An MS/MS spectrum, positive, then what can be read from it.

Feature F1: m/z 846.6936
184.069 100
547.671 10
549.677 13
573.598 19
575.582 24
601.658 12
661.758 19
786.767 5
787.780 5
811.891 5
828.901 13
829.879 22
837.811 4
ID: Best ion formula, uncertain: C48H97NO8P+. Elutes at 81.9 min.

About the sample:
Sample origin: Mus musculus; MERS coronavirus
Acquired on: LTQ Orbitrap Velos
Study design: Lipidomics of lungs from hDPP4 transgenic mice infected with mouse-adapted icMERS-CoV at two doses, compared with mock-infected controls, sampled on days 2, 4 and 7. The study is part of a multi-omics compendium of host responses to viral infection.
Preparation in this study: MPLEx chloroform/methanol extraction of lung homogenate; lipid (organic) phase analysed by LC-MS/MS on an LTQ Orbitrap Velos, positive mode, HSS T3 column.
This injection: material: lung; time: day 2; treatment: icMERS-CoV MA1 infection, 5x10^4 pfu; dose: 5x10^4 pfu; strain: C57BL/6J-hDPP4; method: lipidomics LC-MS/MS positive mode, LTQ Orbitrap Velos, HSS T3
Study: Mouse lung lipidome response to an icMERS coronavirus MM001
Keywords: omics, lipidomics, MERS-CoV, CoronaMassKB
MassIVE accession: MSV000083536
